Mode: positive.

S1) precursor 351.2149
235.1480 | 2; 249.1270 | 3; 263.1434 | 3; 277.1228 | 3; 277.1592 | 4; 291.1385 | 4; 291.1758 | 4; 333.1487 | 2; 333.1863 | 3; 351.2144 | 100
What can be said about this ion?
Probably not a sample metabolite as such: calcium adduct ion, CaC18H35N2S+. Estimated probability 0.55. Retention 11.6 min.

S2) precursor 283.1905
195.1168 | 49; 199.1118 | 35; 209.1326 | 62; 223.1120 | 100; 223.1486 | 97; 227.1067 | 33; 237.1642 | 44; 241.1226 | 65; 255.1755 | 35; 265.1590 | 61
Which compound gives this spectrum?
No formula scored well. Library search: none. Retention 11.7 min.

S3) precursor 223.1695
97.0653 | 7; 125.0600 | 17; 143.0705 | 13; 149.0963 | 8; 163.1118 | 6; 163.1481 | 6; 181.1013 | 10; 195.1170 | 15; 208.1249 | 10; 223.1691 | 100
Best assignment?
Best ion formula, uncertain: C14H23O2+. Estimated probability 0.75. Retention 11.8 min.
Peaks:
- 97.0653: C6H9O+
- 125.0600: C7H9O2+
- 149.0963: C10H13O+
- 163.1118: C11H15O+
- 163.1481: C12H19+
- 223.1691: C14H23O2+ precursor

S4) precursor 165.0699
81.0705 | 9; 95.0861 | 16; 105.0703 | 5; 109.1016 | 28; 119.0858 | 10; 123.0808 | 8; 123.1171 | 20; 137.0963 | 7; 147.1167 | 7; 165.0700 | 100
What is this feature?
Ion formula C13H9+; adduct and structure open. Possibly formed in the source. Retention 11.8 min.

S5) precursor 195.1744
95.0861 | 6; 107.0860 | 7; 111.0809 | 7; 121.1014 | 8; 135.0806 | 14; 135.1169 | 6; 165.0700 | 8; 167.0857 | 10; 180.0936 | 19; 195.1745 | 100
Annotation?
Ion formula C13H23O+; adduct and structure open. Retention 11.8 min.

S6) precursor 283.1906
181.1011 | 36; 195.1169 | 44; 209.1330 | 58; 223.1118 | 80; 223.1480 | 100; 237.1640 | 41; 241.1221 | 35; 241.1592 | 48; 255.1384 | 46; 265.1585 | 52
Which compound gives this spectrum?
Best ion formula, uncertain: C16H27O4+. Another ion of the same compound would help confirm this. Retention 11.8 min.

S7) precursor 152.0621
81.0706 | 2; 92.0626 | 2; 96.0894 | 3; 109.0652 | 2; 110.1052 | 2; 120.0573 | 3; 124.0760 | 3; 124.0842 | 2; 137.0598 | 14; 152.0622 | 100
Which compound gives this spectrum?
No formula scored well. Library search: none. Retention 11.8 min.

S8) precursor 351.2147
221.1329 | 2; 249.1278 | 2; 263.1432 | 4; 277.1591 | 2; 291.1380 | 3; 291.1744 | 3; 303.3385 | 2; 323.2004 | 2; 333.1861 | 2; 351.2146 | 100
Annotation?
Probably not a sample metabolite as such: calcium adduct ion, CaC18H35N2S+. Estimated probability 0.55. Retention 11.8 min.

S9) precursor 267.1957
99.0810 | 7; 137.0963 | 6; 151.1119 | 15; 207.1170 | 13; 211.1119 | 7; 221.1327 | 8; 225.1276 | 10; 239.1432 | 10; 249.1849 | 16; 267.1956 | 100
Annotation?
Likely formula C16H26O3 ([M+H]+, ion C16H27O3+). Retention 11.9 min.

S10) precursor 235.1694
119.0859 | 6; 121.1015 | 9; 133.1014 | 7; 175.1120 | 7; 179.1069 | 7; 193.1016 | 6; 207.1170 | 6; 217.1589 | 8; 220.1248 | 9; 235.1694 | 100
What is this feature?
Ion formula C15H23O2+; adduct and structure open. Estimated probability 1.00. Retention 11.9 min.
Peaks:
- 119.0859: C9H11+
- 121.1015: C9H13+
- 133.1014: C10H13+
- 175.1120: C12H15O+
- 179.1069: C11H15O2+
- 217.1589: C15H21O+
- 235.1694: C15H23O2+ precursor

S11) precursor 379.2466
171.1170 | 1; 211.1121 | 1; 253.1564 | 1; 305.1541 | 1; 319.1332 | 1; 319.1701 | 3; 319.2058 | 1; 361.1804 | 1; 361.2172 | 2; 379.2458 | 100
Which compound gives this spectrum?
Best ion formula, uncertain: C20H36NaO5+. A better scan would help confirm this. Retention 11.9 min.

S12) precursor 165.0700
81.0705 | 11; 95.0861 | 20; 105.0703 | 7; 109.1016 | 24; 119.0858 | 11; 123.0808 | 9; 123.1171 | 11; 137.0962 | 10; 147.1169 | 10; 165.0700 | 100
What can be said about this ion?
No formula scored well. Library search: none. Retention 11.9 min.

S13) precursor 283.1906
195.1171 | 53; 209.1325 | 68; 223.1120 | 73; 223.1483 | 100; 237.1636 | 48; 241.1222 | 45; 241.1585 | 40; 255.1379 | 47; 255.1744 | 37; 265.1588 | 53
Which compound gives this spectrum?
Best ion formula, uncertain: C16H27O4+. Another ion of the same compound would help confirm this. Retention 11.9 min.

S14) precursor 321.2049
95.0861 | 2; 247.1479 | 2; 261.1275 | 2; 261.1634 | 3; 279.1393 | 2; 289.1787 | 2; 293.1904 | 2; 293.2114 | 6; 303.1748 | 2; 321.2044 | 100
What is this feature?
Neutral losses: CO to 293.2114, CH4O to 289.1787. Fragments with one fitting formula: 95.0861 C7H11+. No formula scored well. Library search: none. Retention 12.0 min.

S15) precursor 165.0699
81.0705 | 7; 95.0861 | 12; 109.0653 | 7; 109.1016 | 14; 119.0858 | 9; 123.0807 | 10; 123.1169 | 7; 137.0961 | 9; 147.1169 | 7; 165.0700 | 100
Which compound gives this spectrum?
No formula scored well. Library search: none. Retention 12.0 min.

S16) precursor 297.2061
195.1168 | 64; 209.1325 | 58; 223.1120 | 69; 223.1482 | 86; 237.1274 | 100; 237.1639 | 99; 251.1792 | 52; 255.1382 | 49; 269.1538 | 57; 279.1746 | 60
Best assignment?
Best ion formula, uncertain: C17H29O4+. Another ion of the same compound would help confirm this. Retention 12.1 min.

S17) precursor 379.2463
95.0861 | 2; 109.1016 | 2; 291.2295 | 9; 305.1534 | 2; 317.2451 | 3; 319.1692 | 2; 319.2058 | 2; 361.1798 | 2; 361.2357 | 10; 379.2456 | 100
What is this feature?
Best ion formula, uncertain: C20H36NaO5+. Estimated probability 0.66. Retention 12.1 min.
Peaks:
- 95.0861: C7H11+
- 109.1016: C8H13+
- 291.2295: C17H32NaO2+
- 317.2451: C19H34NaO2+
- 361.2357: C20H34NaO4+
- 379.2456: C20H36NaO5+ precursor

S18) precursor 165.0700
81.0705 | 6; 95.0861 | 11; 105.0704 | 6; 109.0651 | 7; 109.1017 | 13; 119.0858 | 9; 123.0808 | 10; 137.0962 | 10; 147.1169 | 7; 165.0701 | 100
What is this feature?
No formula scored well. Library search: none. Retention 12.1 min.

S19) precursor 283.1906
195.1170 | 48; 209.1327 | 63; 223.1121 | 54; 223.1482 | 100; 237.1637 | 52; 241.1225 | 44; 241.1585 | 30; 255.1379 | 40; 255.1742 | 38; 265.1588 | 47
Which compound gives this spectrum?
Ion formula C16H27O4+; adduct and structure open. Another ion of the same compound would help confirm this. Retention 12.1 min.

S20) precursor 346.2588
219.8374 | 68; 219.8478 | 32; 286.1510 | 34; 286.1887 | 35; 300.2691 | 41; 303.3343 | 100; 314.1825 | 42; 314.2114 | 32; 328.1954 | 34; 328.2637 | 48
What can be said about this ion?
No formula scored well. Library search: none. Retention 12.1 min.

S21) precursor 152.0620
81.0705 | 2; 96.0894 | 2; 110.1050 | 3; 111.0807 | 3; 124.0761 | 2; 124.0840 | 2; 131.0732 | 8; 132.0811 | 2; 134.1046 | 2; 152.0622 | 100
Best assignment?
No formula scored well. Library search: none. Retention 12.2 min.

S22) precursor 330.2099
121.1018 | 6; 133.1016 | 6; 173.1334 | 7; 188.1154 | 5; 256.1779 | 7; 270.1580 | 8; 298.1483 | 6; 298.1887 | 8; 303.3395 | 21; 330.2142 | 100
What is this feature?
Fragments with one fitting formula: 121.1018 C9H13+. No formula scored well. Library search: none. Retention 12.2 min.

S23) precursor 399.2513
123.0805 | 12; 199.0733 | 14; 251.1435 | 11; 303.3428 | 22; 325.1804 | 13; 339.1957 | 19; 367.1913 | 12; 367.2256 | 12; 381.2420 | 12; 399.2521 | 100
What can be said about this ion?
Best ion formula, uncertain: C23H36NaO4+. Estimated probability 0.66. Retention 12.2 min.
Peaks:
- 123.0805: C8H11O+
- 199.0733: C11H12NaO2+
- 367.2256: C22H32NaO3+
- 381.2420: C23H34NaO3+
- 399.2521: C23H36NaO4+ precursor

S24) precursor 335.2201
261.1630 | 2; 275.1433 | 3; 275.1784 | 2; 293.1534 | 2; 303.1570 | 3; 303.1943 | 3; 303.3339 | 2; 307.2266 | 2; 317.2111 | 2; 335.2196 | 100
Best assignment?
Best ion formula, uncertain: C18H32NaO4+. Retention 12.3 min.

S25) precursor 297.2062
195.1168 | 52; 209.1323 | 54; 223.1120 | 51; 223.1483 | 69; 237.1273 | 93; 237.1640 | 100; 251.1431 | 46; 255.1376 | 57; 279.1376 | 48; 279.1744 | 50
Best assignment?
Best ion formula, uncertain: C17H29O4+. Another ion of the same compound would help confirm this. Retention 12.3 min.

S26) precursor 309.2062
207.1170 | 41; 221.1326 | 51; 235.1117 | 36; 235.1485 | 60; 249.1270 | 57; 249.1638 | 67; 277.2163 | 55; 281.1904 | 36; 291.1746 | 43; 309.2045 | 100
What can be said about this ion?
Best ion formula, uncertain: C18H29O4+. The call may need more than this one scan. Retention 12.3 min.

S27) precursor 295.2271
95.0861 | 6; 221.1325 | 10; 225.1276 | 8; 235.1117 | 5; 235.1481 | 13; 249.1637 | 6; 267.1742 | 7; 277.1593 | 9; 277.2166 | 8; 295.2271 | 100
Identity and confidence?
Best ion formula, uncertain: C18H31O3+. Retention 12.3 min.

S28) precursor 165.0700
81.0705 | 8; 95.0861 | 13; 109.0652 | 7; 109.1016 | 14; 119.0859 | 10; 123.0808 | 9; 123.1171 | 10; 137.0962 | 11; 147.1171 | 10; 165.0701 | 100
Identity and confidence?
No formula scored well. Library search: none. Retention 12.3 min.

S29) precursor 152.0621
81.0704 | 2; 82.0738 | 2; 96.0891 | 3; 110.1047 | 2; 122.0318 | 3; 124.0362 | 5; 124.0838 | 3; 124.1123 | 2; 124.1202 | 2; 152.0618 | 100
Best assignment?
No formula scored well. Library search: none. Retention 12.4 min.

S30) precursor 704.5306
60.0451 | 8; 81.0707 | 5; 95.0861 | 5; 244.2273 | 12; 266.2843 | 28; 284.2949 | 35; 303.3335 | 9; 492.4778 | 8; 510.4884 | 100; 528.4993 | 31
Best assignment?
[M+H]+ of C38H73NO10; a weak lead is Alpha-Galactouronosylceramide II, CCCCCCCCCCCCCCCC(O)C(COC1OC(C(=O)O)C(O)C(O)C1O)NC(=O)C(O)CCCCCCCCCCCC or something close to it. Class: Sphingolipids. Estimated probability 0.69. Retention 12.4 min.
Peaks:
- 60.0451: C2H6NO+
- 81.0707: C6H9+
- 95.0861: C7H11+
- 244.2273: C14H30NO2+
- 266.2843: C18H36N+
- 284.2949: C18H38NO+
- 492.4778: C32H62NO2+
- 510.4884: C32H64NO3+
- 528.4993: C32H66NO4+
Structure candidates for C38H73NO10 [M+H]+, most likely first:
- Alpha-Galactouronosylceramide II, CCCCCCCCCCCCCCCC(O)C(COC1OC(C(=O)O)C(O)C(O)C1O)NC(=O)C(O)CCCCCCCCCCCC: 0.69
- none of these: 0.31

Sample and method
Listed for the study as a whole: Synechococcus, environmental samples
Instrument: Orbitrap QExactive HF
Preparation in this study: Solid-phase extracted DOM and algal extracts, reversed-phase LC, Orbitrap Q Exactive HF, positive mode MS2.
Sample metadata: material: marine DOM
Study: DOM Interlab-LCMS 2021 - lab15
